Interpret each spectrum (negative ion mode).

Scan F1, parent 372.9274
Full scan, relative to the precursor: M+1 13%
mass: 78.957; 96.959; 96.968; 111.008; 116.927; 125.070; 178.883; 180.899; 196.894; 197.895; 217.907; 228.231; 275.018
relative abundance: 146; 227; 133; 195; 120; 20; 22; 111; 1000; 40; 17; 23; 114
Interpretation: Likely inorganic or metal-containing ion. (p = 0.80). Retention 1.2 min. Collision energy 30.

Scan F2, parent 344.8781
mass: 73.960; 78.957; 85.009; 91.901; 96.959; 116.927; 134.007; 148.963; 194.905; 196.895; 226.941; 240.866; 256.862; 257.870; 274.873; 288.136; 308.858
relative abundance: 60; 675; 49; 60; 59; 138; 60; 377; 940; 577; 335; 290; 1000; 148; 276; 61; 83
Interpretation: Likely inorganic or metal-containing ion. (p = 0.80). Retention 1.2 min. Collision energy 30.

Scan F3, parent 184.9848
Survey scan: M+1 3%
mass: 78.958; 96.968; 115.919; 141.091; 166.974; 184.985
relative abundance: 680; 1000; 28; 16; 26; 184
annotation: O3P-; H2O4P- (loss of C3H4O3); -; -; -; precursor
Interpretation: Tentatively 3-phosphoglyceric acid, O=C(O)C(O)COP(=O)(O)O (C3H7O7P, [M-H]-). (p = 0.59). Retention 1.2 min. Collision energy 30.
Possible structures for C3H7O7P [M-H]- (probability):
  59% 3-phosphoglyceric acid, O=C(O)C(O)COP(=O)(O)O
  22% 2-phosphoglyceric acid, O=C(O)C(CO)OP(=O)(O)O
  3% phosphono 2,3-dihydroxypropanoate, O=C(OP(=O)(O)O)C(O)CO
  16% not listed

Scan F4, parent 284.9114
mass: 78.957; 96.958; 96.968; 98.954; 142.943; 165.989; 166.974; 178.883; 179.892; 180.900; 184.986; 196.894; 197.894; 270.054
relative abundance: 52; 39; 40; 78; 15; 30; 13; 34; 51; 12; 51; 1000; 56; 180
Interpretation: Likely inorganic or metal-containing ion. This scan alone may not settle the call. (p = 0.78). Retention 1.2 min. Collision energy 30.

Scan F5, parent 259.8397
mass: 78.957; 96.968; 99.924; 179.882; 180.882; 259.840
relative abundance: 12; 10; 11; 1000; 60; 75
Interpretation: Likely inorganic or metal-containing ion. (p = 0.80). Retention 1.2 min. Collision energy 30.

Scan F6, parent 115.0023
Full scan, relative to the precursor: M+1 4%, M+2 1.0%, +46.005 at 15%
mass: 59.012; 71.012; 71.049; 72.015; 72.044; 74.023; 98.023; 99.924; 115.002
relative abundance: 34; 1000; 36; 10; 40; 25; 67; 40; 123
annotation: -; C3H3O2- (loss of CO2); -; -; -; -; -; -; precursor
Interpretation: C4H3O4-; most likely C4H4O4 as [M-H]-. No structure assigned. This scan alone may not settle the call. (p = 0.90). Retention 1.2 min. Collision energy 30.
Possible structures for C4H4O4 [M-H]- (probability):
  29% Fumaric acid, O=C(O)C=CC(=O)O
  6% 3-hydroxy-4-oxobut-2-enoic acid, O=CC(O)=CC(=O)O
  3% 2-oxooxetane-3-carboxylic acid, O=C(O)C1COC1=O
  62% not listed

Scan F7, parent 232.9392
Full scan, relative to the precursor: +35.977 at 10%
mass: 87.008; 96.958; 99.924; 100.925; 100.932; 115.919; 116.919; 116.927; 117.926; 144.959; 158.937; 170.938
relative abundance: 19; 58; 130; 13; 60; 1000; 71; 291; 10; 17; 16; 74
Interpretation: Likely inorganic or metal-containing ion. (p = 0.80). Retention 1.2 min. Collision energy 30.

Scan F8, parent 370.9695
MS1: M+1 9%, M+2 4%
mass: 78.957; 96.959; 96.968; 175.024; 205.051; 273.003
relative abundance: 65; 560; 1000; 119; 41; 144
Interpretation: Likely inorganic or metal-containing ion. (p = 0.80). Retention 1.2 min. Collision energy 30.

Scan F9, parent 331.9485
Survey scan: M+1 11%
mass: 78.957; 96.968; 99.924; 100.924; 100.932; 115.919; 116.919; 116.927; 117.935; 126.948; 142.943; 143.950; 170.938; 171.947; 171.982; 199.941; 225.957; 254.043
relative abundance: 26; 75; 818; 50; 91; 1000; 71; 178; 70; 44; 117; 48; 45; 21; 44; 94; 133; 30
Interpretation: Likely inorganic or metal-containing ion. (p = 0.80). Retention 1.2 min. Collision energy 30.

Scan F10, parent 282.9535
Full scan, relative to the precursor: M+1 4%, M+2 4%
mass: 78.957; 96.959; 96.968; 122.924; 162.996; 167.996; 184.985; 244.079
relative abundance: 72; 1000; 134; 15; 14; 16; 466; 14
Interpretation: Likely inorganic or metal-containing ion. (p = 0.80). Retention 1.2 min. Collision energy 30.

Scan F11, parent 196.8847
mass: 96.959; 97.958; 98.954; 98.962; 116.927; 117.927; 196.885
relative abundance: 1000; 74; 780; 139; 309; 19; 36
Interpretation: Likely inorganic or metal-containing ion. (p = 0.80) The spectrum may be mixed. Retention 1.2 min. Collision energy 30.

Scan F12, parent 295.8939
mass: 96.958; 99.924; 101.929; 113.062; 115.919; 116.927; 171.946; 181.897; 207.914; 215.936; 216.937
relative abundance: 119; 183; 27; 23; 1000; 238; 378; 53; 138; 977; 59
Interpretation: Likely inorganic or metal-containing ion. (p = 0.80). Retention 1.2 min. Collision energy 30.

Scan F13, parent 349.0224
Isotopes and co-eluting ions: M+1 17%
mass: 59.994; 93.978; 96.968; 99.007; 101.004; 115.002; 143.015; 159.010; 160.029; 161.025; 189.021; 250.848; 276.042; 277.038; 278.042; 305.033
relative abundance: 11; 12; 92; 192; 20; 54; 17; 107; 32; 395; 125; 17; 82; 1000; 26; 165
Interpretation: Neutral losses: CO2 to 305.033. By mass alone: 115.002 C4H3O4-. No formula scored well. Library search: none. Retention 1.2 min. Collision energy 30.

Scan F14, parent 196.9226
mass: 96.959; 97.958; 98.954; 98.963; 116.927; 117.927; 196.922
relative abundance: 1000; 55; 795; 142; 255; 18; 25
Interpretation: Likely inorganic or metal-containing ion. (p = 0.80). Retention 1.2 min. Collision energy 30.

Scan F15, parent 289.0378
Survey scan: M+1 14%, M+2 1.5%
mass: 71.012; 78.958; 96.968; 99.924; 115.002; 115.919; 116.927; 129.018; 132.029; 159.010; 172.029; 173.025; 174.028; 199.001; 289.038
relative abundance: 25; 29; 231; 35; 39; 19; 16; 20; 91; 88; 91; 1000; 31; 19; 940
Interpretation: Candidate ion formulas, none certain: C13H10N2O4P- (score 0.18, explains 84%). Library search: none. Retention 1.2 min. Collision energy 30.

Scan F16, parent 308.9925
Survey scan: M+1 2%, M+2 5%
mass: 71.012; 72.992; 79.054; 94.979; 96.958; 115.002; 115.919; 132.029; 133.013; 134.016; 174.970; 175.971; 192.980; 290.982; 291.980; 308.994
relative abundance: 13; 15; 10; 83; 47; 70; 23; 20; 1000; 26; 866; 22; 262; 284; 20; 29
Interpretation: Neutral losses: H2O to 290.982. Candidate ion formulas, none certain: C9H9O10S- (score 0.56, explains 88%). If right, neutral C9H10O10S, [M-H]-. If C9H9O10S-: fragments: 290.982 C9H7O9S-, 192.980 C5H5O6S-, 133.013 C4H5O5-, 115.002 C4H3O4-, 96.958 HO4S-, 94.979 CH3O3S-. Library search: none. Retention 1.2 min. Collision energy 30.

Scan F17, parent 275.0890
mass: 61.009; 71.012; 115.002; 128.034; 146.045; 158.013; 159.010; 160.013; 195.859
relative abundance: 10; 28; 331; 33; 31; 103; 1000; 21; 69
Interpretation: C10H15N2O7-; most likely C10H16N2O7 as [M-H]-. No structure assigned. The spectrum may be mixed. Retention 1.2 min. Collision energy 30.

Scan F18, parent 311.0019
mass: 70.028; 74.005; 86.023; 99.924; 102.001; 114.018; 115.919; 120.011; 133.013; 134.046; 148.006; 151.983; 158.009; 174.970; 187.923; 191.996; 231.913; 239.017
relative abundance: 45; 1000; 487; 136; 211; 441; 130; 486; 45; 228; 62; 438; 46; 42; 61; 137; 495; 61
annotation: C3H4NO-; C2H4NS-; C3H4NO2-; -; C3H4NOS-; C4H4NO3-; -; C3H6NO2S-; -; C4H8NO4-; C4H6NO3S-; -; -; -; -; C5H6NO5S-; -; -
Interpretation: Tentatively NC(CSSCC(NC(=O)C(=O)O)C(=O)O)C(=O)O (C8H12N2O7S2, [M-H]-). (p = 0.50). Retention 1.2 min. Collision energy 30.
Possible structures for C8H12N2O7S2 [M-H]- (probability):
  50% NC(CSSCC(NC(=O)C(=O)O)C(=O)O)C(=O)O
  4% NC(CSSCC(N)C(=O)OC(=O)O)C(=O)OC=O
  3% NC(CSSC(C(=O)C(=O)O)C(N)C(=O)O)C(=O)O (in silico)
  43% not listed

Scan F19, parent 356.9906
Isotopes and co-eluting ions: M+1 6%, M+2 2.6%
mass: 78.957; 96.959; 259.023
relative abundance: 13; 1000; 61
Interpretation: Likely inorganic or metal-containing ion. This scan alone may not settle the call. (p = 0.78). Retention 1.2 min. Collision energy 30.

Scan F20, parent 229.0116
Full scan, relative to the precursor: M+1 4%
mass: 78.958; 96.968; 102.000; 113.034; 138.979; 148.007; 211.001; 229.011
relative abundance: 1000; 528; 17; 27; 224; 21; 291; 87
annotation: O3P-; H2O4P-; -; -; C2H4O5P- (loss of C3H6O3); -; C5H8O7P- (loss of H2O); precursor
Interpretation: Tentatively Ribose-5-phosphate, O=CC(O)C(O)C(O)COP(=O)(O)O (C5H11O8P, [M-H]-). (p = 0.57). Retention 1.2 min. Collision energy 30.
Possible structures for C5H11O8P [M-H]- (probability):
  57% Ribose-5-phosphate, O=CC(O)C(O)C(O)COP(=O)(O)O
  8% Ribose 5-phosphate, O=P(O)(O)OCC1OC(O)C(O)C1O
  35% not listed

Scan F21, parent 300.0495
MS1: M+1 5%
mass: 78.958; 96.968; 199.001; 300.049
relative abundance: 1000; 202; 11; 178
annotation: O3P-; H2O4P-; -; precursor
Interpretation: Tentatively N-Acetyl-D-Glucosamine 6-Phosphate, CC(=O)NC1C(O)OC(COP(=O)(O)O)C(O)C1O (C8H16NO9P, [M-H]-). Likely class: Organooxygen compounds. (p = 0.61). Retention 1.2 min. Collision energy 30.
Possible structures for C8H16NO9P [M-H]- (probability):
  61% N-Acetyl-D-Glucosamine 6-Phosphate, CC(=O)NC1C(O)OC(COP(=O)(O)O)C(O)C1O
  7% CC(=O)NC(C=O)C(O)C(O)C(O)COP(=O)(O)O
  32% not listed

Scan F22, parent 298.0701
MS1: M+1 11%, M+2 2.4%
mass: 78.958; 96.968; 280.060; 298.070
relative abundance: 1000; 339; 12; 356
annotation: O3P- metaphosphate; H2O4P- dihydrogen phosphate; -; -
Interpretation: [M-H]- of C9H18NO8P, probably Phosphopantothenic acid, CC(C)(COP(=O)(O)O)C(O)C(=O)NCCC(=O)O. Likely class: Carboxylic acids and derivatives. (p = 0.74). Retention 1.3 min. Collision energy 30.
Possible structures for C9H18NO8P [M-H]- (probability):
  74% Phosphopantothenic acid, CC(C)(COP(=O)(O)O)C(O)C(=O)NCCC(=O)O
  3% CC(NC(=O)C(O)C(C)(C)COP(=O)(O)O)C(=O)O
  23% not listed

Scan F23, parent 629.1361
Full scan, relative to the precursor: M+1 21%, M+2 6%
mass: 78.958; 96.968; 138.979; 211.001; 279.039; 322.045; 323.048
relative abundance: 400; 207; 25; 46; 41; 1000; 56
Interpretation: Candidate ion formulas, none certain: C37H26O8P- (score 0.31, explains 100%); C19H34O21P- (score 0.31, explains 100%); C20H30N4O17P- (score 0.10, explains 100%). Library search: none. Retention 1.3 min. Collision energy 30.

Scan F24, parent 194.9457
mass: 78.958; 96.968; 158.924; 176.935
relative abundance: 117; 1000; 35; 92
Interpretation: Likely inorganic or metal-containing ion. (p = 0.80). Retention 1.3 min. Collision energy 30.

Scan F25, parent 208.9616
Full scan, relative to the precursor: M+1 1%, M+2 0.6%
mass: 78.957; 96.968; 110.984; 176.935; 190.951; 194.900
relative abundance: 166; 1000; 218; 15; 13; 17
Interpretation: Likely inorganic or metal-containing ion. (p = 0.80). Retention 1.3 min. Collision energy 30.

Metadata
Organism or sample type: Mus musculus
MS platform: Thermo Q Exactive Orbitrap
Study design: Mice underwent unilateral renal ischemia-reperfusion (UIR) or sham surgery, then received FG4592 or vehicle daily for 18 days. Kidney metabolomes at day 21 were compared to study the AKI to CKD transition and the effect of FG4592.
Material: kidney
Strain: C57BL/6
Method: negative mode
Treatment: sham surgery
Time: day 21 after surgery
Data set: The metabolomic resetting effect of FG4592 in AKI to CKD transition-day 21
